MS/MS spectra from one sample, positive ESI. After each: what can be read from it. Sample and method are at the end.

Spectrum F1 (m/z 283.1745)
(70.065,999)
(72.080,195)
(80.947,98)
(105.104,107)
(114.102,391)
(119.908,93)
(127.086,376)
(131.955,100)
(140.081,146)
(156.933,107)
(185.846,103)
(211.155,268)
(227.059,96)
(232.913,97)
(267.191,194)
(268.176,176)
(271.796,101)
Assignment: No formula scored well. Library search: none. Retention 658 s. Collision energy 35.

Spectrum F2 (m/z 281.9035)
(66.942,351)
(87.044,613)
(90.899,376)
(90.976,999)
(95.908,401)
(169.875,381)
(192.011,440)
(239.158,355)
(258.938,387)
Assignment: Likely inorganic or metal-containing ion. Retention 662 s. Collision energy 35.

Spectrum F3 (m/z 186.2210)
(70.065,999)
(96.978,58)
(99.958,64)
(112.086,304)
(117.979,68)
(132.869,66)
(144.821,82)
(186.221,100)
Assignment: Best ion formula, uncertain: C12H28N+. The spectrum may be mixed. Retention 662 s. Collision energy 35.

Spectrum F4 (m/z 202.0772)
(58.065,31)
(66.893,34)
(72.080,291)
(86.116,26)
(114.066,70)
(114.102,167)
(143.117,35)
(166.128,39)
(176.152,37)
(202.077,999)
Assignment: No formula scored well. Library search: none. The spectrum may be mixed. Retention 651 s. Collision energy 35.

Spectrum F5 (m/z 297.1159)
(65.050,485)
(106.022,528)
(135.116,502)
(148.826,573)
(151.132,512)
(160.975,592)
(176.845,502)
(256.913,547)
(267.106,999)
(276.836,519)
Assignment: Best ion formula, uncertain: C10H18N4NaO5+. This ion alone may not settle the call. Much of the strong signal is not assigned to this ion. Retention 663 s. Collision energy 35.

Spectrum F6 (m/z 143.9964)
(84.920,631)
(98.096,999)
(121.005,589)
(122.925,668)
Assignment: Likely inorganic or metal-containing ion. This scan alone may not settle the call. Retention 655 s. Collision energy 35.

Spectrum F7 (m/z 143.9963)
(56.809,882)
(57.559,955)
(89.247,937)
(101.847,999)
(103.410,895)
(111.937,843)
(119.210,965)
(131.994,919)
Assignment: Likely inorganic or metal-containing ion. This scan alone may not settle the call. Retention 663 s. Collision energy 35.

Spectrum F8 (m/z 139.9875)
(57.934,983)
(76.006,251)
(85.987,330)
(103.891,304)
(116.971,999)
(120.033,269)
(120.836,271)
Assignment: Likely inorganic or metal-containing ion. Retention 655 s. Collision energy 35.

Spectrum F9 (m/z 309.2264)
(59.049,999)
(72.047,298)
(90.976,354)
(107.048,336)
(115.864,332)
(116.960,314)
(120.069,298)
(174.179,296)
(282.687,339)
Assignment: Best ion formula, uncertain: C15H33O6+. This scan alone may not settle the call. Much of the strong signal is not assigned to this ion. Retention 660 s. Collision energy 35.

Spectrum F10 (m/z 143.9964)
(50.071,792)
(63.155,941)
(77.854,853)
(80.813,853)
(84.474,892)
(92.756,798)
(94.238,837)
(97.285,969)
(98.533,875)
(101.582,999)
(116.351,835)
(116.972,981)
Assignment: Likely inorganic or metal-containing ion. This scan alone may not settle the call. The spectrum may be mixed. Retention 659 s. Collision energy 35.

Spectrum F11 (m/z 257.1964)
(70.065,999) "C4H8N+"
(72.080,130) "C4H10N+"
(76.043,119)
(84.080,556) "C5H10N+"
(89.965,120)
(108.957,116)
(112.086,219) "C5H10N3+"
(129.102,409) "C6H13N2O+"
(213.753,123)
Assignment: Likely formula C12H24N4O2 ([M+H]+, ion C12H25N4O2+). Class: Carboxylic acids and derivatives. Retention 656 s. Collision energy 35.
Possible structures for C12H24N4O2 [M+H]+ (probability): 0.16 CNC(=O)C(CCCCN)NC(=O)C1CCCN1 (in silico); 0.84 not listed

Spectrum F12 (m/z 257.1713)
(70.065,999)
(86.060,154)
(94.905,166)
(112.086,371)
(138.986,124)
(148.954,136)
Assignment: No formula scored well. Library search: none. Retention 660 s. Collision energy 35.

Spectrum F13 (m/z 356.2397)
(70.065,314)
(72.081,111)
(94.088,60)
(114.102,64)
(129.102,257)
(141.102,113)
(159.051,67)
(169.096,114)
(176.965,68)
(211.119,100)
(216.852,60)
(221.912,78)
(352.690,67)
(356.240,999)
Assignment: No formula scored well. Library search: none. Retention 649 s. Collision energy 35.

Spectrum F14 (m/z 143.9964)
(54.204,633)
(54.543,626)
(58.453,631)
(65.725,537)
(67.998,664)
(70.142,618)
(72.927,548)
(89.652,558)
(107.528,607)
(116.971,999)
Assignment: Likely inorganic or metal-containing ion. This scan alone may not settle the call. Retention 652 s. Collision energy 35.

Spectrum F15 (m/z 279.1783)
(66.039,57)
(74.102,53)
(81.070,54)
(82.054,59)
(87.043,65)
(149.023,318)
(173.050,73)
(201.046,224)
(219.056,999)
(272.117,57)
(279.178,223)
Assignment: Ion formula C12H24N4NaO2+; adduct and structure open. This ion alone may not settle the call. The spectrum may be mixed. Retention 654 s. Collision energy 35.

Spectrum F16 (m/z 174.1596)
(72.080,221) "C4H10N+"
(86.059,292) "C4H8NO+"
(86.096,999) "C5H12N+"
(174.159,403) "C8H20N3O+ (precursor)"
Assignment: Likely formula C8H19N3O ([M+H]+, ion C8H20N3O+). Retention 663 s. Collision energy 35.

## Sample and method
Species: Homo sapiens
Instrument: Obitrap ID-X Tribrid
Clinical group: deceased body donor
Decomposition stage: Fresh
Material: tibial bone
Method: HILIC, positive ESI, metabolomics
Time: 2-10 days (fresh, pre-placement)
Data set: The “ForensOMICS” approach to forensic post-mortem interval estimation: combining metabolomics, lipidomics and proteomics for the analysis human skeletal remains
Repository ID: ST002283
